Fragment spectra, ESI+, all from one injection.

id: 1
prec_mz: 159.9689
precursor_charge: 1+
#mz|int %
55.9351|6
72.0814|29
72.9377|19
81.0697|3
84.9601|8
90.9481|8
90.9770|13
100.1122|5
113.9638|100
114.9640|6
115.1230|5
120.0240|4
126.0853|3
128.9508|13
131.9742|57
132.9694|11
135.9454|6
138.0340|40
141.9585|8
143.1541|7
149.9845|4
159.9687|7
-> Reads as inorganic or metal-containing ion. Eluted at 198 s.

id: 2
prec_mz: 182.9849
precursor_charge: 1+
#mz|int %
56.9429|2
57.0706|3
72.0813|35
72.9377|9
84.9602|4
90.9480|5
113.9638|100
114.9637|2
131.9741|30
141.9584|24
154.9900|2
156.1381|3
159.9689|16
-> Likely iron adduct ion: FeC5H7N2O2+. Eluted at 200 s.

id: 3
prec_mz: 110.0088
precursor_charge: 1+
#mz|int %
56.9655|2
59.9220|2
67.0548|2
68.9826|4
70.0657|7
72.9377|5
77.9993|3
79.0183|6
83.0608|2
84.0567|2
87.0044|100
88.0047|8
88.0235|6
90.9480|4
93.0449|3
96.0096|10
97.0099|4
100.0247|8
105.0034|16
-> Likely magnesium adduct ion: MgC3H4NO2+. Eluted at 201 s.

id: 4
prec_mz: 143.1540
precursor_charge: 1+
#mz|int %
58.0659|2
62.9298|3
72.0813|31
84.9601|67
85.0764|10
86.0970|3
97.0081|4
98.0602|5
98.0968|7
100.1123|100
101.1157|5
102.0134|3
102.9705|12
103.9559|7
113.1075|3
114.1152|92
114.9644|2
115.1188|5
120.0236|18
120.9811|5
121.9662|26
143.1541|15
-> C8H19N2+; most likely C8H18N2 as [M+H]+. No structure assigned. Eluted at 202 s.
Assigned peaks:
- 72.0813 C4H10N+ (loss of C4H9N)
- 85.0764 C4H9N2+ (loss of C4H10)
- 98.0968 C6H12N+ (loss of C2H7N)
- 100.1123 C6H14N+ (loss of C2H5N)
- 143.1541 precursor

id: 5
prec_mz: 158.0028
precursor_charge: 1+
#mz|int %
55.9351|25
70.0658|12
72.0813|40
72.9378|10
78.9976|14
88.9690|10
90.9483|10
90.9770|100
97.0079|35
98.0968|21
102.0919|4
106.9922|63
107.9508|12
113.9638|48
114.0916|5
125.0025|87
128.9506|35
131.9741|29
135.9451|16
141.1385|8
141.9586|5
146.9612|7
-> Formula: undetermined. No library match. Eluted at 209 s.

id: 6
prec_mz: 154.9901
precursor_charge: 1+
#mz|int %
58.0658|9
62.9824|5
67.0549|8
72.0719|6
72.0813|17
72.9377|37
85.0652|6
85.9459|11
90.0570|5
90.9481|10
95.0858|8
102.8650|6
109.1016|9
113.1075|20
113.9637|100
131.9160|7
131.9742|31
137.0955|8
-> Likely iron adduct ion: FeC4H7N2O+. Eluted at 210 s.

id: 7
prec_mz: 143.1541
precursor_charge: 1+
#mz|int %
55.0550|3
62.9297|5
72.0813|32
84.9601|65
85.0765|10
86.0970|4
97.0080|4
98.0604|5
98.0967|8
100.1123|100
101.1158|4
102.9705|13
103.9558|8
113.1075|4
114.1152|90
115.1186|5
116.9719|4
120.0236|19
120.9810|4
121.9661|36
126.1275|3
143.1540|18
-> C8H19N2+; most likely C8H18N2 as [M+H]+. No structure assigned. Eluted at 213 s.
Assigned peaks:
- 72.0813 C4H10N+ (loss of C4H9N)
- 85.0765 C4H9N2+ (loss of C4H10)
- 98.0967 C6H12N+ (loss of C2H7N)
- 100.1123 C6H14N+ (loss of C2H5N)
- 143.1540 precursor

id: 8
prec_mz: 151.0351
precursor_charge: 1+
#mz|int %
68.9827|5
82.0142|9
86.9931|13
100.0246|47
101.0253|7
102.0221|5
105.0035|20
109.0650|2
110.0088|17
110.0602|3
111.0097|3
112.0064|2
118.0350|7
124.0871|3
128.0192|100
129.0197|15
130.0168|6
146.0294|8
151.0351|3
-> Likely magnesium adduct ion: MgC5H7N2O2+. Eluted at 213 s.

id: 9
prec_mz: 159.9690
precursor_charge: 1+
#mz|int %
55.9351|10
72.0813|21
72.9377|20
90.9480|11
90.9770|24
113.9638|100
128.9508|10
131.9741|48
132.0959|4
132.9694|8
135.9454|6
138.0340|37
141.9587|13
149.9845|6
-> Reads as inorganic or metal-containing ion. Eluted at 214 s.

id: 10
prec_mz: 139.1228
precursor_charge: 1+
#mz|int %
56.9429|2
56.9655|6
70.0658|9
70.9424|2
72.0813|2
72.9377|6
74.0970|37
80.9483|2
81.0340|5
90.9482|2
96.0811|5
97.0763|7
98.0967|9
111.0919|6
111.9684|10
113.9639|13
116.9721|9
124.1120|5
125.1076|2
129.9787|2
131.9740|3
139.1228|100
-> Best ion formula, uncertain: C8H15N2+. The call may need more than this one scan. Eluted at 214 s.
Ranked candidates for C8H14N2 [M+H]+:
- 5-methyl-6-propyl-2,3-dihydropyrazine, CCCC1=NCCN=C1C 15%
- 5-methyl-6-propan-2-yl-2,3-dihydropyrazine, CC1=NCCN=C1C(C)C 3%
- not listed 82%
Assigned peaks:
- 70.0658 C4H8N+ (loss of C4H7N)
- 72.0813 C4H10N+ (loss of C4H5N)
- 74.0970 C4H12N+ (loss of C4H3N)
- 96.0811 C6H10N+ (loss of C2H5N)
- 97.0763 C5H9N2+ (loss of C3H6)
- 98.0967 C6H12N+ (loss of C2H3N)
- 111.0919 C6H11N2+ (loss of C2H4)
- 125.1076 C7H13N2+ (loss of CH2)
- 139.1228 precursor

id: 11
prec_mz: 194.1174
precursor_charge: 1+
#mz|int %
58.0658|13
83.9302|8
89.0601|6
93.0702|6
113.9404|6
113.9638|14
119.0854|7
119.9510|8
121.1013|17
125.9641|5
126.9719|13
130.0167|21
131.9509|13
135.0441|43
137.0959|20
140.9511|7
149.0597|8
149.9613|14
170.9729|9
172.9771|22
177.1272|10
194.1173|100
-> C11H16NO2+; most likely C11H15NO2 as [M+H]+. No structure assigned. Eluted at 215 s.

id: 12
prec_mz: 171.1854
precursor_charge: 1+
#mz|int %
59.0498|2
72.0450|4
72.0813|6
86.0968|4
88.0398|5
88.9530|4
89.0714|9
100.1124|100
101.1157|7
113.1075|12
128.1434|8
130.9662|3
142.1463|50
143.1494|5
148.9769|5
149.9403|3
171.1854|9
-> C10H23N2+; most likely C10H22N2 as [M+H]+. No structure assigned. Eluted at 217 s.
Ranked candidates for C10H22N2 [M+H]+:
- N,N,N',N'-tetraethylethene-1,2-diamine, CCN(C=CN(CC)CC)CC 17%
- not listed 83%
Assigned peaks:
- 72.0813 C4H10N+ (loss of C6H13N)
- 100.1124 C6H14N+ (loss of C4H9N)
- 113.1075 C6H13N2+ (loss of C4H10)
- 128.1434 C8H18N+ (loss of C2H5N)
- 171.1854 precursor

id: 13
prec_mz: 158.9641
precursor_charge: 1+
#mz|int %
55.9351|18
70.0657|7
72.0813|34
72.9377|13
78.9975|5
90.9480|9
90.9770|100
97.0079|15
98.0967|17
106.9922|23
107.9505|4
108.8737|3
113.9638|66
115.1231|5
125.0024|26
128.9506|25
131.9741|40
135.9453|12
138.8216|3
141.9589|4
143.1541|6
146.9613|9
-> Reads as inorganic or metal-containing ion. This scan alone may not settle the call. Eluted at 221 s.

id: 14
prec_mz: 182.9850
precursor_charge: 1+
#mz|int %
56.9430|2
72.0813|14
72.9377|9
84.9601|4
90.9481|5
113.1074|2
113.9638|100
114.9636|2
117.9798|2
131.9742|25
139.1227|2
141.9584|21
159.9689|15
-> Reads as inorganic or metal-containing ion. Eluted at 221 s.

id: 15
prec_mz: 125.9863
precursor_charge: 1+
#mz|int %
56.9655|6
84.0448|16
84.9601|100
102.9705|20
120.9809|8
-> Likely calcium adduct ion: CaC3H4NO2+. Eluted at 222 s.

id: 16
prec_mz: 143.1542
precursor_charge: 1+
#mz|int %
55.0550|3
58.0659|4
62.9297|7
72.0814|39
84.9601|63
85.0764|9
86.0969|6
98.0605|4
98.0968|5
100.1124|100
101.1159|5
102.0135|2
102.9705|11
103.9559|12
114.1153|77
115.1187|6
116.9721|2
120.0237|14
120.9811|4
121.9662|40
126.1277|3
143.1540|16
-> C8H19N2+; most likely C8H18N2 as [M+H]+. No structure assigned. Eluted at 223 s.
Assigned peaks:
- 58.0659 C3H8N+ (loss of C5H11N)
- 72.0814 C4H10N+ (loss of C4H9N)
- 85.0764 C4H9N2+ (loss of C4H10)
- 86.0969 C5H12N+ (loss of C3H7N)
- 98.0968 C6H12N+ (loss of C2H7N)
- 100.1124 C6H14N+ (loss of C2H5N)
- 143.1540 precursor

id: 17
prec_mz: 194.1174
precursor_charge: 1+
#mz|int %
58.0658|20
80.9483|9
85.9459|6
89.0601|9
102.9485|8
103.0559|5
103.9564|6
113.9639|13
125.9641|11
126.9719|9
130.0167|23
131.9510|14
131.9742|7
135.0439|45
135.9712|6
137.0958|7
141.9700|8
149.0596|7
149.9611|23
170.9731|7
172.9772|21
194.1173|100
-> Ion formula C11H16NO2+; adduct and structure open. This scan alone may not settle the call. Eluted at 225 s.

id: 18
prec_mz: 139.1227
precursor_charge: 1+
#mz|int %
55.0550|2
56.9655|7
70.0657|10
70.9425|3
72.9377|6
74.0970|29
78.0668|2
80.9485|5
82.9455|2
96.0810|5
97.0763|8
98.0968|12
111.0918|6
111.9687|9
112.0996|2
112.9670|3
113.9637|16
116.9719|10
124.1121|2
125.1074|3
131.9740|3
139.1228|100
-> Best ion formula, uncertain: C8H15N2+. The call may need more than this one scan. Eluted at 226 s.
Assigned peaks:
- 55.0550 C4H7+ (loss of C4H8N2)
- 70.0657 C4H8N+ (loss of C4H7N)
- 74.0970 C4H12N+ (loss of C4H3N)
- 96.0810 C6H10N+ (loss of C2H5N)
- 97.0763 C5H9N2+ (loss of C3H6)
- 98.0968 C6H12N+ (loss of C2H3N)
- 111.0918 C6H11N2+ (loss of C2H4)
- 125.1074 C7H13N2+ (loss of CH2)
- 139.1228 precursor

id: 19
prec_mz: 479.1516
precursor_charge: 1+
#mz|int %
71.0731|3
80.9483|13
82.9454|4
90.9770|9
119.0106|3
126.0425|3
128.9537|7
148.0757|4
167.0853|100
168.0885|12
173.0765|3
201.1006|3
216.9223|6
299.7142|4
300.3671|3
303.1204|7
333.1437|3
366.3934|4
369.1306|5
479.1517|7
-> C21H28NaO11+; most likely C21H28O11 as [M+Na]+. No structure assigned. This scan alone may not settle the call. Eluted at 226 s.
Assigned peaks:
- 167.0853 C13H11+
- 303.1204 C15H20NaO5+
- 369.1306 C19H22NaO6+
- 479.1517 precursor

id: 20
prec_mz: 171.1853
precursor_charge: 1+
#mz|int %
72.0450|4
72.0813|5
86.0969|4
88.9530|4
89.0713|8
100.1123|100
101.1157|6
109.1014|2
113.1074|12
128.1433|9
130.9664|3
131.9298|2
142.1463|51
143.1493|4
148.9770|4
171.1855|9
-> C10H23N2+; most likely C10H22N2 as [M+H]+. No structure assigned. Eluted at 227 s.
Ranked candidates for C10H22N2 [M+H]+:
- N,N,N',N'-tetraethylethene-1,2-diamine, CCN(C=CN(CC)CC)CC 17%
- not listed 83%
Assigned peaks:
- 72.0813 C4H10N+ (loss of C6H13N)
- 100.1123 C6H14N+ (loss of C4H9N)
- 113.1074 C6H13N2+ (loss of C4H10)
- 128.1433 C8H18N+ (loss of C2H5N)
- 171.1855 precursor

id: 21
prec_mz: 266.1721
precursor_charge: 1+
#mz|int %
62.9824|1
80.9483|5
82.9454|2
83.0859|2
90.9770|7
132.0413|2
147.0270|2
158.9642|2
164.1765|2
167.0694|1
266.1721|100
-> Best ion formula, uncertain: C13H25NNaO3+. Another ion of the same compound would help confirm this. Eluted at 229 s.

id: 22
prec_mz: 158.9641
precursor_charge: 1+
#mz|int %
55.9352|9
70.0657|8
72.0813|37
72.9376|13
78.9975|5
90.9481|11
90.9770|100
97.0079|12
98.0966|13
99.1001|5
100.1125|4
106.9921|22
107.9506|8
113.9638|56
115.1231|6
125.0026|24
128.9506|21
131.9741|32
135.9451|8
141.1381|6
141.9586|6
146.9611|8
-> Reads as inorganic or metal-containing ion. This scan alone may not settle the call. Eluted at 231 s.

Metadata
Species: Homo sapiens
MS platform: Q Exactive
Run details: material: blood plasma
Study: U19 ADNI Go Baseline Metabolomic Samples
Tags: plasma
MassIVE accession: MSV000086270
